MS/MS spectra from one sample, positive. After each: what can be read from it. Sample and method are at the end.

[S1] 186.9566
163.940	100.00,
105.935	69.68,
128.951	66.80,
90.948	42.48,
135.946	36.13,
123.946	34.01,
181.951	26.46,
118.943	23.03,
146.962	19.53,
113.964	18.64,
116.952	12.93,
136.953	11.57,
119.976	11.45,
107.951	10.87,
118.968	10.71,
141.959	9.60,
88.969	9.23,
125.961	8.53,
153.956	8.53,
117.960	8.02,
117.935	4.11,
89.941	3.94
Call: Reads as inorganic or metal-containing ion. Retention 2.1 min.

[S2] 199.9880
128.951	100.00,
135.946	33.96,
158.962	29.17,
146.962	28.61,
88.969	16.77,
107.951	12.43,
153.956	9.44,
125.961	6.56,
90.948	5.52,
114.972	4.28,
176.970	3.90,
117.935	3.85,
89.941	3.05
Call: Reads as inorganic or metal-containing ion. Retention 2.5 min.

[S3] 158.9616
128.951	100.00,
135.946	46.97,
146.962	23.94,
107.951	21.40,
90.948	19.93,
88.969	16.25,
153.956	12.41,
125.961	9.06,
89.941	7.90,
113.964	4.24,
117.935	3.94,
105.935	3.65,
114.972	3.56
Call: Reads as inorganic or metal-containing ion. Retention 2.5 min.

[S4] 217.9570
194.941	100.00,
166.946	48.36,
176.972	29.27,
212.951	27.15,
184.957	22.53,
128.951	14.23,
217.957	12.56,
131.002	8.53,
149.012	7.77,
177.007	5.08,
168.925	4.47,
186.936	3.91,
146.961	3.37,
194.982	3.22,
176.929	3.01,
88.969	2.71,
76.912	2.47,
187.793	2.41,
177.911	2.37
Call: Reads as inorganic or metal-containing ion. Retention 2.6 min.

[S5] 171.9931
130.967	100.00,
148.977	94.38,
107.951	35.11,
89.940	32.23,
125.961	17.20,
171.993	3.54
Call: Reads as inorganic or metal-containing ion. Retention 2.6 min.

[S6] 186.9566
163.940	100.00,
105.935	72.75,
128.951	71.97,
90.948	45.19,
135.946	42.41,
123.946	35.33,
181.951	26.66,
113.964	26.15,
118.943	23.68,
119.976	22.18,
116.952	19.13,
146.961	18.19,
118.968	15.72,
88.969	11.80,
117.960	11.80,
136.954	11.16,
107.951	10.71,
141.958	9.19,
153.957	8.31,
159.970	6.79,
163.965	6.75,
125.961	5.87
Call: Reads as inorganic or metal-containing ion. Retention 2.6 min.

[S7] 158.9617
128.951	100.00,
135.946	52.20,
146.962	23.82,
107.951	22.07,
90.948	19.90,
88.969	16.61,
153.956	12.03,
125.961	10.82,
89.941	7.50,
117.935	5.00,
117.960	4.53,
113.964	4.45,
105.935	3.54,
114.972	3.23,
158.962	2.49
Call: Reads as inorganic or metal-containing ion. Retention 3.1 min.

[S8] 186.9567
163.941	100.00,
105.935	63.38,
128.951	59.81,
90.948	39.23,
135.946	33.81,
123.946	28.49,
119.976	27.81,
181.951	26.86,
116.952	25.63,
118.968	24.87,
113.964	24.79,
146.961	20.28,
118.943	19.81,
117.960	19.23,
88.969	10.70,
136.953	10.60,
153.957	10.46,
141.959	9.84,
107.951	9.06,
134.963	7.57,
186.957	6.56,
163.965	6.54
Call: Reads as inorganic or metal-containing ion. Retention 3.1 min.

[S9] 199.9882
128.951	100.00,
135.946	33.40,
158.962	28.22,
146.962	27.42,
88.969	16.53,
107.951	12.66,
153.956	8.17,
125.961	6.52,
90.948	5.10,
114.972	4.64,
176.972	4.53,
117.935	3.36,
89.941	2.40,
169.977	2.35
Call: Reads as inorganic or metal-containing ion. Retention 3.2 min.

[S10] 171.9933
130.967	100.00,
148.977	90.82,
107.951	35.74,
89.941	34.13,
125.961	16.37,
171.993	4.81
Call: Reads as inorganic or metal-containing ion. Retention 3.3 min.

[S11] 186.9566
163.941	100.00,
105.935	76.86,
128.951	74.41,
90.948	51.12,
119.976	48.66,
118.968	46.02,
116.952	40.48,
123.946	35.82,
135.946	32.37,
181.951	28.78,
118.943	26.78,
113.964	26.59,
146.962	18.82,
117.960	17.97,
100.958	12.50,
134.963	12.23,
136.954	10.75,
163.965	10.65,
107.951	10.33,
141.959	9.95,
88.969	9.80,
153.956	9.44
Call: Reads as inorganic or metal-containing ion. Retention 3.5 min.

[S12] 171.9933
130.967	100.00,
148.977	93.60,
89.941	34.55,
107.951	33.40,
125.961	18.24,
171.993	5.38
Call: Reads as inorganic or metal-containing ion. Retention 3.7 min.

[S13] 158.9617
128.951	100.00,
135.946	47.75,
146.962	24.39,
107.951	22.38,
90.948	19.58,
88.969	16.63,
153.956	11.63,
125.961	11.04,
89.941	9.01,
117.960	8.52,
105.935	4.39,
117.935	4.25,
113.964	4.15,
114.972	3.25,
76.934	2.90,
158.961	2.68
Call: Reads as inorganic or metal-containing ion. Retention 3.8 min.

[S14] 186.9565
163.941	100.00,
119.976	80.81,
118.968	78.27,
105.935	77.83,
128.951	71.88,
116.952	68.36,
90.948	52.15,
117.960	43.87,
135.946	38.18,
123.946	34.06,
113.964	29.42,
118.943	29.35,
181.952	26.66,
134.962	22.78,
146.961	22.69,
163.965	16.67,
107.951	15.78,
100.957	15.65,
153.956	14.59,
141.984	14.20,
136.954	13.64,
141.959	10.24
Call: Reads as inorganic or metal-containing ion. Retention 4.0 min.

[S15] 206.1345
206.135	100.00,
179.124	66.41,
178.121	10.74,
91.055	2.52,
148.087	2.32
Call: Composition C10H18N2NaO+; not identified further. What was isolated is the M+1 isotope of that ion. Retention 4.0 min.

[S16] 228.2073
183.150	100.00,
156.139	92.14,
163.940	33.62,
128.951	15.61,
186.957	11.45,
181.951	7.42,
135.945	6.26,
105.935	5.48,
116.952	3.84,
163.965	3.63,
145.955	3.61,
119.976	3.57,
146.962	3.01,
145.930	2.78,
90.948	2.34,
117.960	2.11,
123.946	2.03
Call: Reads as inorganic or metal-containing ion. This scan alone may not settle the call. Retention 4.0 min.

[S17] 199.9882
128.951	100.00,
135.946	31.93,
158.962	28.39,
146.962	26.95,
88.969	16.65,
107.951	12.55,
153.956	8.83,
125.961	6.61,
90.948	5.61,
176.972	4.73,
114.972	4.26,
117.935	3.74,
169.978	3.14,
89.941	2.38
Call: Reads as inorganic or metal-containing ion. Retention 4.0 min.

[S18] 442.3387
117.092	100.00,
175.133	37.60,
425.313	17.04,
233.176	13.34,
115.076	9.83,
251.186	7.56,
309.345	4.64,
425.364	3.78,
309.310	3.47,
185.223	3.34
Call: Tentatively PPG (7), CC(O)COC(C)COC(C)COC(C)COC(C)COC(C)COC(C)CO (C21H44O8, [M+NH4]+). Class: Organooxygen compounds. Retention 4.2 min.
Fragment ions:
- 115.076 C6H11O2+
- 117.092 C6H13O2+
- 175.133 C9H19O3+
- 233.176 C12H25O4+
- 251.186 C12H27O5+
- 425.313 C21H45O8+
Candidates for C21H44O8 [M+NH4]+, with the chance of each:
- PPG (7), CC(O)COC(C)COC(C)COC(C)COC(C)COC(C)COC(C)CO, p=0.68
- CC(O)COCC(C)OCC(C)OCC(C)OCC(C)OCC(C)OCC(C)O, p=0.04
- not listed, p=0.28

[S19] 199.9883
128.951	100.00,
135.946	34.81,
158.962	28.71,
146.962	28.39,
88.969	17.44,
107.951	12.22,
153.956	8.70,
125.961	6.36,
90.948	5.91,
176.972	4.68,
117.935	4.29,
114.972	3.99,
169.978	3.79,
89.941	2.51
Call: Reads as inorganic or metal-containing ion. Retention 4.4 min.

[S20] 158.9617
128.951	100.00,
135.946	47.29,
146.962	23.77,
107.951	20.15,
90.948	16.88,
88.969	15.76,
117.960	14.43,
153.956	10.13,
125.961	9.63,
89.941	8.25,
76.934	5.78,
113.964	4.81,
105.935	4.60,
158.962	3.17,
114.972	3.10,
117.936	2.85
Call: Reads as inorganic or metal-containing ion. Retention 4.5 min.

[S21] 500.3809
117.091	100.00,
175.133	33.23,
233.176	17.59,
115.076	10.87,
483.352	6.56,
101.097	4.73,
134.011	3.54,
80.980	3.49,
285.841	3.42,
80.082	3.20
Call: Tentatively PPG (8), CC(O)COC(C)COC(C)COC(C)COC(C)COC(C)COC(C)COC(C)CO (C24H50O9, [M+NH4]+). Class: Organooxygen compounds. Retention 4.5 min.
Fragment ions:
- 101.097 C6H13O+
- 115.076 C6H11O2+
- 117.091 C6H13O2+
- 175.133 C9H19O3+
- 233.176 C12H25O4+
Candidates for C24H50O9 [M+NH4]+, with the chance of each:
- PPG (8), CC(O)COC(C)COC(C)COC(C)COC(C)COC(C)COC(C)COC(C)CO, p=0.65
- OCCCOCCCOCCCOCCCOCCCOCCCOCCCOCCCO, p=0.05
- CC(O)COC(C)COC(C)COC(C)COCC(C)OCC(C)OCC(C)OCC(C)O, p=0.04
- not listed, p=0.26

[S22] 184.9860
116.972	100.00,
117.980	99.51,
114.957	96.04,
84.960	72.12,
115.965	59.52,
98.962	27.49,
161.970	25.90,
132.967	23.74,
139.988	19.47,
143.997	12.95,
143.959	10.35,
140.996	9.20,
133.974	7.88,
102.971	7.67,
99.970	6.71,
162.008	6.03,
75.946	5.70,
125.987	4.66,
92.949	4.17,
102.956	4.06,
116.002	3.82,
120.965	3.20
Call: Reads as inorganic or metal-containing ion. Retention 4.6 min.

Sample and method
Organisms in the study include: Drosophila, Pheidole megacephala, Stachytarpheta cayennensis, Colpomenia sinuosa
Acquired on: Q Exactive
Method: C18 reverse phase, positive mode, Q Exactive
Extract: methanol-water (7:3)
Latitude and longitude as deposited: 21.64 N, 158.06 W
Dataset: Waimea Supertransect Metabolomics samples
